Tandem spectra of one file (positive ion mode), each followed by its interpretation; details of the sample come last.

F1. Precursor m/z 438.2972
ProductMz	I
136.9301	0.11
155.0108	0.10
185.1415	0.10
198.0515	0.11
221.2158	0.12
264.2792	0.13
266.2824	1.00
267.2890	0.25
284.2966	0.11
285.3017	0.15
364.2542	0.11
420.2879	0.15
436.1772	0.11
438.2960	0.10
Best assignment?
Ion formula C21H45NO6P+; adduct and structure open. RT = 417 s

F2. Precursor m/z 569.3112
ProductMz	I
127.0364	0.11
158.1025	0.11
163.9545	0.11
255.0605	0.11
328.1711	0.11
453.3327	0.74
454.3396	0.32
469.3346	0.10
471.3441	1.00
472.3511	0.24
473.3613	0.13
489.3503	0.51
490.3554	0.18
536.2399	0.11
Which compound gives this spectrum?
C28H50NaO8S+; most likely C28H50O8S as [M+Na]+. No structure assigned. RT = 332 s

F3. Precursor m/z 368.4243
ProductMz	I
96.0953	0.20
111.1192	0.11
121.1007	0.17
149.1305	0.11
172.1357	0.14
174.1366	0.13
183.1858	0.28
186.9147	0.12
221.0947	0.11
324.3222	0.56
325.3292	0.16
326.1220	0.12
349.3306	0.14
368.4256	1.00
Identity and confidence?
Ion formula probably C25H54N+. This scan alone may not settle the call. Much of the strong signal is not assigned to this ion. RT = 574 s

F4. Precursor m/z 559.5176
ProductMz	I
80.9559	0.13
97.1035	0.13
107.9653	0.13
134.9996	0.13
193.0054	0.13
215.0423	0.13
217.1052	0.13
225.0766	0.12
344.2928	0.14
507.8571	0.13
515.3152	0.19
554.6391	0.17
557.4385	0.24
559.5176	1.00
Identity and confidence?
Ion formula probably C34H68N2NaO2+. Another ion of the same compound would help confirm this. Much of the strong signal is not assigned to this ion. RT = 636 s

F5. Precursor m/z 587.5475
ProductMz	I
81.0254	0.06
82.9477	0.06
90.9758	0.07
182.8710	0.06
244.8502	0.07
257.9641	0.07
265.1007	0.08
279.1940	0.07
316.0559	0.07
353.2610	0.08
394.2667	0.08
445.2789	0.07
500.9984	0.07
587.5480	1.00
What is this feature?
Ion formula probably C36H72N2NaO2+. Another ion of the same compound would help confirm this. RT = 672 s

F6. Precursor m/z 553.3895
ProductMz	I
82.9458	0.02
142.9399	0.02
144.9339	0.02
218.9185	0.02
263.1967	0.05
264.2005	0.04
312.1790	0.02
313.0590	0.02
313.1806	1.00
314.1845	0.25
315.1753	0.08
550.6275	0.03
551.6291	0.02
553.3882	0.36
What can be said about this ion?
Ion formula probably C30H58NaO5S+. RT = 660 s.
Structure candidates for C30H58O5S [M+Na]+, most likely first: Didodecyl 3,3'-sulphinylbispropionate, CCCCCCCCCCCCOC(=O)CC[S+]([O-])CCC(=O)OCCCCCCCCCCCC, p=0.37; none of these, p=0.63
Assigned peaks: 263.1967 C15H28NaO2+; 313.1806 C15H30NaO3S+; 553.3882 C30H58NaO5S+ precursor

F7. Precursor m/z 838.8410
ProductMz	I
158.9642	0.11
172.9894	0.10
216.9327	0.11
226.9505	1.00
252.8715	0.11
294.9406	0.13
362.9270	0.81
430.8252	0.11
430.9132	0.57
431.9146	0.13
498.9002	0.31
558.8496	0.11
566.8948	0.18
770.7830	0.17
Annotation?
Likely salt cluster ion: C12H12O24Na13+. This scan alone may not settle the call. RT = 792 s

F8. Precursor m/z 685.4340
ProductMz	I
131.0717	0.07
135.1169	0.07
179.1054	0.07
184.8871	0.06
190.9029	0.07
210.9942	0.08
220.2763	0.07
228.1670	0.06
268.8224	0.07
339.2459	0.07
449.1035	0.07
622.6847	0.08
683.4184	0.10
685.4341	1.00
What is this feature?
Ion formula probably C42H63NaO4P+. Another ion of the same compound would help confirm this. RT = 612 s

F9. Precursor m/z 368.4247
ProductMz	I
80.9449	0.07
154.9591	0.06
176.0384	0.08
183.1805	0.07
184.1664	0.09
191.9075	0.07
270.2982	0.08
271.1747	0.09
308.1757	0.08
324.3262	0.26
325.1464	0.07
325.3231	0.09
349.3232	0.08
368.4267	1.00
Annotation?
Ion formula probably C25H54N+. This scan alone may not settle the call. RT = 659 s

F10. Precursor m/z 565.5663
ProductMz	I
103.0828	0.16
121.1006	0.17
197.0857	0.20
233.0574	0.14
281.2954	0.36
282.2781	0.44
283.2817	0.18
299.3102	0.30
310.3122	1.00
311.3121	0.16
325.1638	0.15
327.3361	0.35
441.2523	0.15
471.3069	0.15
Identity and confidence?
Ion formula probably C36H73N2O2+. Much of the strong signal is not assigned to this ion. RT = 665 s

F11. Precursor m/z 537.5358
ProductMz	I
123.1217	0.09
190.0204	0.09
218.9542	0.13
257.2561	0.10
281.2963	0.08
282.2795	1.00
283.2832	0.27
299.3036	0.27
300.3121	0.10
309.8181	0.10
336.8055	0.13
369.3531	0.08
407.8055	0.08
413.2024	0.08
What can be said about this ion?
Ion formula probably C34H69N2O2+. Likely class: Fatty Acyls. RT = 637 s.
Structure candidates for C34H68N2O2 [M+H]+, most likely first: N-[2-(hexadecanoylamino)ethyl]hexadecanamide, CCCCCCCCCCCCCCCC(=O)NCCNC(=O)CCCCCCCCCCCCCCC, p=0.29; 2-hexyl-N-[2-(2-hexyldecanoylamino)ethyl]decanamide, CCCCCCCCC(CCCCCC)C(=O)NCCNC(=O)C(CCCCCC)CCCCCCCC, p=0.05; none of these, p=0.66
Assigned peaks: 281.2963 C18H37N2+; 282.2795 C18H36NO+

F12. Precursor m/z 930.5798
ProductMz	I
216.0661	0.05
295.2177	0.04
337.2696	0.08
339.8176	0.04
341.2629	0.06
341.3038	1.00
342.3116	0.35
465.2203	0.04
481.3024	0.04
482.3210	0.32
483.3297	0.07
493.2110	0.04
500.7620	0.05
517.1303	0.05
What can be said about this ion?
Ion formula probably C50H76N9O8+. RT = 437 s.
Structure candidates for C50H75N9O8 [M+H]+, most likely first: CCC(C)C(NC(=O)C(CC(O)C(CC(C)C)NC(=O)C(Cc1cnc[nH]1)N(C)C(=O)C(Cc1ccccc1)NC(=O)C1CCCN1C(=O)OC(C)(C)C)C(C)C)C(=O)NCc1ccccn1, p=0.49; none of these, p=0.51
Assigned peaks: 216.0661 C12H10NO3+; 295.2177 C20H27N2+; 341.2629 C11H33N8O4+; 342.3116 C19H40N3O2+

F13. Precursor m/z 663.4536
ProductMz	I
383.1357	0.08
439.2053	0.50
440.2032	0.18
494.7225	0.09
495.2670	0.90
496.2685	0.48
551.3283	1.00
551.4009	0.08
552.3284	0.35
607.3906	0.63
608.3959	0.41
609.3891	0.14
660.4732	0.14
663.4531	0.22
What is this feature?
[M+H]+ of C42H63O4P, probably Tris(2,4-di-tert-butylphenyl)phosphate, CC(C)(C)c1ccc(OP(=O)(Oc2ccc(C(C)(C)C)cc2C(C)(C)C)Oc2ccc(C(C)(C)C)cc2C(C)(C)C)c(C(C)(C)C)c1. Likely class: Organic phosphoric acids and derivatives. RT = 580 s.
Structure candidates for C42H63O4P [M+H]+, most likely first: Tris(2,4-di-tert-butylphenyl)phosphate, CC(C)(C)c1ccc(OP(=O)(Oc2ccc(C(C)(C)C)cc2C(C)(C)C)Oc2ccc(C(C)(C)C)cc2C(C)(C)C)c(C(C)(C)C)c1, p=0.80; none of these, p=0.20
Assigned peaks: 439.2053 C26H32O4P+; 495.2670 C30H40O4P+; 551.3283 C34H48O4P+; 607.3906 C38H56O4P+ (C4H8 lost); 608.3959 C38H57O4P+•; 663.4531 C42H64O4P+ precursor

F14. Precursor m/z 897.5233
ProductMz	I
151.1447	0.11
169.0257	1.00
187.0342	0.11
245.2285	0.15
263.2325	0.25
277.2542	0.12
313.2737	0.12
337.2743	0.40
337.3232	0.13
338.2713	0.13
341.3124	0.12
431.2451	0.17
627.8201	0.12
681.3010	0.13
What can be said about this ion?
Ion formula probably C44H83O14P2+. Another ion of the same compound would help confirm this. RT = 438 s.
Assigned peaks: 169.0257 C4H10O5P+; 277.2542 C19H33O+; 313.2737 C19H37O3+; 337.2743 C21H37O3+

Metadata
Species: Mus musculus
Instrument: maXis
Extract: ethanol-water (9:1)
Health: healthy
Method: extraction ethanol-water (9:1); C18 positive ESI
Sex: female
Genotype: germ free
Dataset: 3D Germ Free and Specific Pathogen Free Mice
